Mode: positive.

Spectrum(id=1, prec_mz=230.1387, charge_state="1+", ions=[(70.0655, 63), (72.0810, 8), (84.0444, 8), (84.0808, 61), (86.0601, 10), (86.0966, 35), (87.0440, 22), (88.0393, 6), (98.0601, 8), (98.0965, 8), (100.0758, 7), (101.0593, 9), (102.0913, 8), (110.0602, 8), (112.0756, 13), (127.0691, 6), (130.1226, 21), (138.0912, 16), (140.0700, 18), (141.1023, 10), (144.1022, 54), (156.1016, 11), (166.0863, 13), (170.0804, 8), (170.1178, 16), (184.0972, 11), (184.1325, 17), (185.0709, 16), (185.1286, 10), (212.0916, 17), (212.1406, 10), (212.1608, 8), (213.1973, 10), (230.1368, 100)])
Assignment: Losses from the precursor: CH2O2 to 184.1325, C2H6O to 184.0972, C2H4O2 to 170.1178, C6H10O4 to 84.0808. Tentative formulas, best first: C11H20NO4+ 0.87. The first would be C11H19NO4 as [M+H]+. Assuming C11H20NO4+: fragment formulas: 184.1325 C10H18NO2+, 184.0972 C9H14NO3+, 170.1178 C9H16NO2+, 170.0804 C8H12NO3+, 166.0863 C9H12NO2+, 156.1016 C8H14NO2+, 144.1022 C7H14NO2+, 140.0700 C7H10NO2+, 138.0912 C8H12NO+, 130.1226 C7H16NO+, 112.0756 C6H10NO+, 110.0602 C6H8NO+, 102.0913 C5H12NO+, 101.0593 C5H9O2+, 100.0758 C5H10NO+, 98.0965 C6H12N+, 98.0601 C5H8NO+, 88.0393 C3H6NO2+, 87.0440 C4H7O2+, 86.0966 C5H12N+, 86.0601 C4H8NO+, 84.0808 C5H10N+, 84.0444 C4H6NO+, 72.0810 C4H10N+, 70.0655 C4H8N+. Eluted at 35 s.

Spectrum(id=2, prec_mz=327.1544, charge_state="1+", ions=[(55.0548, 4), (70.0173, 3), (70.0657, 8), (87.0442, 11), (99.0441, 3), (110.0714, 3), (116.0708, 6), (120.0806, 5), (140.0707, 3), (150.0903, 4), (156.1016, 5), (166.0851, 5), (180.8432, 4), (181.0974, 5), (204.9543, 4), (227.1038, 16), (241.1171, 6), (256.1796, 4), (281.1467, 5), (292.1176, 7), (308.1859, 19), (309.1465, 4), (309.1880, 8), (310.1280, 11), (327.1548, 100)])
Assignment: The ion is C15H23N2O6+. A better scan would help confirm this. Eluted at 33 s.

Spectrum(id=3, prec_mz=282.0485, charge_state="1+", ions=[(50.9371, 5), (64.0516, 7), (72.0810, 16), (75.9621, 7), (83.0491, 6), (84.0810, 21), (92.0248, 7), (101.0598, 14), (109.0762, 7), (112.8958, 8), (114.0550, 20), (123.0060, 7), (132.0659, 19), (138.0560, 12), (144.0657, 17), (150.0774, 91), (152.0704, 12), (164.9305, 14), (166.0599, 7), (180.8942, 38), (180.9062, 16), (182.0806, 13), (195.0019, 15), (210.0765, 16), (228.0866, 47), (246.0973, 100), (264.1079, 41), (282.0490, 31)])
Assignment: Fragments with one fitting formula: 150.0774 C6H8N5+, 144.0657 C6H10NO3+, 132.0659 C5H10NO3+, 114.0550 C5H8NO2+, 101.0598 C5H9O2+, 72.0810 C4H10N+. Eluted at 19 s.

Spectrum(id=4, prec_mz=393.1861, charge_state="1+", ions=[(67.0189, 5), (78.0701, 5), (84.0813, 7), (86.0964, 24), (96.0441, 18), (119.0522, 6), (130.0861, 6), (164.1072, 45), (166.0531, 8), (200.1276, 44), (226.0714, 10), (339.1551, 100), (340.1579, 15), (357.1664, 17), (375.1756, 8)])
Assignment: Tentative composition C16H29N2O9+. Eluted at 27 s.
Structure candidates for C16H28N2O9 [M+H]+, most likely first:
  CC(C)CC(NCC1(O)OCC(O)C1O)C(=O)NC(CCC(=O)O)C(=O)O (in silico) 12%
  other 88%
Fragment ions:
  375.1756 = C16H27N2O8+ loss of H2O
  357.1664 = C16H25N2O7+ loss of 2 H2O
  339.1551 = C16H23N2O6+ loss of 3 H2O
  200.1276 = C10H18NO3+
  164.1072 = C10H14NO+
  130.0861 = C6H12NO2+
  96.0441 = C5H6NO+
  86.0964 = C5H12N+
  84.0813 = C5H10N+

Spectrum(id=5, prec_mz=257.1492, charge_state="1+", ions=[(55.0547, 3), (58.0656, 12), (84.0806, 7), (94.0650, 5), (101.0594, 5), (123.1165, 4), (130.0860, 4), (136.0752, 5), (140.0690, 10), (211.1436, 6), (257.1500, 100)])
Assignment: Tentative composition C12H21N2O4+. Eluted at 55 s.
Fragment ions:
  257.1500 = C12H21N2O4+ precursor
  211.1436 = C11H19N2O2+ loss of CH2O2
  136.0752 = C8H10NO+
  130.0860 = C6H12NO2+
  123.1165 = C9H15+
  101.0594 = C5H9O2+
  94.0650 = C6H8N+
  84.0806 = C5H10N+
  58.0656 = C3H8N+
  55.0547 = C4H7+

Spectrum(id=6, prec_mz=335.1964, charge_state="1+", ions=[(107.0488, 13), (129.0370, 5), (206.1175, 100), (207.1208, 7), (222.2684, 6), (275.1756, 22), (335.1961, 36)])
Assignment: Likely formula C18H26N2O4 ([M+H]+, ion C18H27N2O4+). Eluted at 59 s.
Fragment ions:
  335.1961 = C18H27N2O4+ precursor
  275.1756 = C16H23N2O2+ loss of C2H4O2
  206.1175 = C12H16NO2+
  107.0488 = C7H7O+

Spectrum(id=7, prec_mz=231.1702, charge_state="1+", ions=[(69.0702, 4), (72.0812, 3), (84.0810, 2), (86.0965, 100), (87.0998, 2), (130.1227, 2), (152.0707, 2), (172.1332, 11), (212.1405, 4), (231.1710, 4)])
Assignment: Tentatively H-Ile-Val-OH, CCC(C)C(N)C(=O)NC(C(=O)O)C(C)C or a related isomer (C11H22N2O3, [M+H]+). Likely class: Carboxylic acids and derivatives. Eluted at 39 s.
Structure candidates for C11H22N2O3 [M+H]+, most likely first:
  H-Ile-Val-OH, CCC(C)C(N)C(=O)NC(C(=O)O)C(C)C 50%
  Leucylvaline, CC(C)CC(N)C(=O)NC(C(=O)O)C(C)C 6%
  other 44%
Fragment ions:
  231.1710 = C11H23N2O3+ precursor
  172.1332 = C9H18NO2+ loss of C2H5NO
  86.0965 = C5H12N+
  69.0702 = C5H9+

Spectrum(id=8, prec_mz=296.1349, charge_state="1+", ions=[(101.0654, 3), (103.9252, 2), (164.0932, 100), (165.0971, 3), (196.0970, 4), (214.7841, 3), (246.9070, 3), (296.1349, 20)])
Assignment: Tentatively N6,N6-Dimethyladenosine, CN(C)c1ncnc2c1ncn2C1OC(CO)C(O)C1O (C12H17N5O4, [M+H]+). Likely class: Purine nucleosides. Eluted at 50 s.
Structure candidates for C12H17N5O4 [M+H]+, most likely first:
  N6,N6-Dimethyladenosine, CN(C)c1ncnc2c1ncn2C1OC(CO)C(O)C1O 59%
  n6-ethyladenosine, CCNc1ncnc2c1ncn2C1OC(CO)C(O)C1O 4%
  other 37%
Fragment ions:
  296.1349 = C12H18N5O4+ precursor
  196.0970 = C10H14NO3+
  164.0932 = C7H10N5+

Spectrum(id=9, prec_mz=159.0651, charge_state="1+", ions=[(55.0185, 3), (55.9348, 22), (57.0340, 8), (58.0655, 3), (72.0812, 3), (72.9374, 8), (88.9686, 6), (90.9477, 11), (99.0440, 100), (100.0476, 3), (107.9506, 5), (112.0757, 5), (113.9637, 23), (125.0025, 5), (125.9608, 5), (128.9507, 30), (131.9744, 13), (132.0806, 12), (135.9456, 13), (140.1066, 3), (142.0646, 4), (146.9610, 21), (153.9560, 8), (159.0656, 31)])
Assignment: Tentative composition C7H11O4+. Eluted at 50 s.

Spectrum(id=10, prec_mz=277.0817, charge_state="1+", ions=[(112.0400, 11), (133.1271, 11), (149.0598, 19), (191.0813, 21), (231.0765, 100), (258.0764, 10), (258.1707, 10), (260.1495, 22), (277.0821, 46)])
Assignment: Likely formula C13H12N2O5 ([M+H]+, ion C13H13N2O5+). Eluted at 43 s.
Fragment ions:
  277.0821 = C13H13N2O5+ precursor
  231.0765 = C12H11N2O3+ loss of CH2O2
  191.0813 = C10H11N2O2+ loss of C3H2O3
  149.0598 = C9H9O2+
  112.0400 = C5H6NO2+

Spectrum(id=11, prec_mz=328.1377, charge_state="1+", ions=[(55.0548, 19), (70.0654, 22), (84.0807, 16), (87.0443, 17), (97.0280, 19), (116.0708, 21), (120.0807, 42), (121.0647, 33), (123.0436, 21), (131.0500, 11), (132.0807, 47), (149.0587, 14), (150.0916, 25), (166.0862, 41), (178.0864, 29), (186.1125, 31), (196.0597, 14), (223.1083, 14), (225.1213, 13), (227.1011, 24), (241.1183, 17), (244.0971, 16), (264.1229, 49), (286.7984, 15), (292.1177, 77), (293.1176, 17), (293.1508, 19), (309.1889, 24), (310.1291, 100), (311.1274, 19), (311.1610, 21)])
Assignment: Tentative composition C15H22NO7+. A better scan would help confirm this. Eluted at 32 s.
Fragment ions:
  310.1291 = C15H20NO6+ loss of H2O
  292.1177 = C15H18NO5+ loss of 2 H2O
  264.1229 = C14H18NO4+ loss of CH2O2 + H2O
  244.0971 = C14H14NO3+ loss of CH8O4
  196.0597 = C9H10NO4+
  186.1125 = C9H16NO3+
  178.0864 = C10H12NO2+
  166.0862 = C9H12NO2+
  150.0916 = C9H12NO+
  132.0807 = C9H10N+
  131.0500 = C9H7O+
  123.0436 = C7H7O2+
  121.0647 = C8H9O+
  120.0807 = C8H10N+
  116.0708 = C5H10NO2+
  97.0280 = C5H5O2+
  87.0443 = C4H7O2+
  84.0807 = C5H10N+
  70.0654 = C4H8N+
  55.0548 = C4H7+

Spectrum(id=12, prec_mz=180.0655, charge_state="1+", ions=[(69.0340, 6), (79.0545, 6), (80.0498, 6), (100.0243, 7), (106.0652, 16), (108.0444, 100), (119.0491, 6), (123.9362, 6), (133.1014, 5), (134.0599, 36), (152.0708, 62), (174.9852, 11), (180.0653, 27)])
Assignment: The ion is C9H10NO3+. A better scan would help confirm this. Eluted at 69 s.
Structure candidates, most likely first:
  2-[2-formyl-5-(hydroxymethyl)pyrrol-1-yl]propanoic acid, CC(C(=O)O)n1c(C=O)ccc1CO as [M+H-H2O]+ (in silico) 15%
  CC1C(=O)OCc2ccc(C=O)n21 as [M+H]+ 4%
  other 81%
Fragment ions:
  180.0653 = C9H10NO3+ precursor
  152.0708 = C8H10NO2+ loss of CO
  134.0599 = C8H8NO+ loss of CH2O2
  119.0491 = C8H7O+ loss of CH3NO2
  108.0444 = C6H6NO+ loss of C3H4O2
  106.0652 = C7H8N+ loss of C2H2O3
  80.0498 = C5H6N+
  79.0545 = C6H7+
  69.0340 = C4H5O+

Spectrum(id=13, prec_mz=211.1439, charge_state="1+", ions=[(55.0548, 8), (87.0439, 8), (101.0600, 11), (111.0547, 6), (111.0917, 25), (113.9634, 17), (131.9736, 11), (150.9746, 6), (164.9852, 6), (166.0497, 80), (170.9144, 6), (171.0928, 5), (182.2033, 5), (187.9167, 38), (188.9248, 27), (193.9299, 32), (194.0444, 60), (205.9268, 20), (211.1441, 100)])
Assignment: Tentative composition C11H19N2O2+. This ion alone may not settle the call. Some main peaks are unassigned, so the spectrum may be mixed. Eluted at 52 s.

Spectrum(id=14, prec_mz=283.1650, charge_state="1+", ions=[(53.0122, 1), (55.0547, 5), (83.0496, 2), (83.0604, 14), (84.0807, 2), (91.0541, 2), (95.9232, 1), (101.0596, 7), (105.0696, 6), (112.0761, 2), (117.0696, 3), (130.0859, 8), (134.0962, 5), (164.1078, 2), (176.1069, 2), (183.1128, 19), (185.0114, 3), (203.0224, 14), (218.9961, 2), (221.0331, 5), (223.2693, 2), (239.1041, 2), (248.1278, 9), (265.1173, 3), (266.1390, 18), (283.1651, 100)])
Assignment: Tentative composition C14H23N2O4+. A better scan would help confirm this. Eluted at 47 s.
Fragment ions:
  283.1651 = C14H23N2O4+ precursor
  266.1390 = C14H20NO4+ loss of NH3
  248.1278 = C14H18NO3+ loss of H2O + NH3
  183.1128 = C9H15N2O2+
  176.1069 = C11H14NO+
  164.1078 = C10H14NO+
  134.0962 = C9H12N+
  130.0859 = C6H12NO2+
  117.0696 = C9H9+
  112.0761 = C6H10NO+
  105.0696 = C8H9+
  101.0596 = C5H9O2+
  91.0541 = C7H7+
  84.0807 = C5H10N+
  83.0604 = C4H7N2+
  83.0496 = C5H7O+
  55.0547 = C4H7+

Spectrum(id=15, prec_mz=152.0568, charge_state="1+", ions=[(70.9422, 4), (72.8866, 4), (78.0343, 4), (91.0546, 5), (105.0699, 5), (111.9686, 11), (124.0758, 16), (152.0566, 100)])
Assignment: Fragments with one fitting formula: 78.0343 C5H4N+. Eluted at 61 s.

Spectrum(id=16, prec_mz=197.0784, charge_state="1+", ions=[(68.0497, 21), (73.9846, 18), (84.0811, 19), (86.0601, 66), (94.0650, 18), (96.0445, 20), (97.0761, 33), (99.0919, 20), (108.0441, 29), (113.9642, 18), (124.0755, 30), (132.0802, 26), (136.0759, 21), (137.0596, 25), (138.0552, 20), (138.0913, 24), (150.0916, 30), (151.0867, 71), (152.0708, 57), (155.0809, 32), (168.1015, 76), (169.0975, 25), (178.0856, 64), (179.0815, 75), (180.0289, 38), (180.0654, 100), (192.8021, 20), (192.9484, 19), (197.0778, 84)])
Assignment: Fragments with one fitting formula: 152.0708 C8H10NO2+, 151.0867 C8H11N2O+, 138.0552 C7H8NO2+, 124.0755 C7H10NO+, 94.0650 C6H8N+, 86.0601 C4H8NO+, 68.0497 C4H6N+. Eluted at 45 s.

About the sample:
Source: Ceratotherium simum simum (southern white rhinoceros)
Mass spectrometer: Q Exactive
Health: healthy
Method: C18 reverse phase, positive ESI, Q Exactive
Sex: female
Material: feces
Setting: zoo
Latitude and longitude as deposited: 32.88 N, 117.23 W
Extract: methanol-water (1:1)
Study: SD Zoo - Rhino fecal samples 2019
Accession: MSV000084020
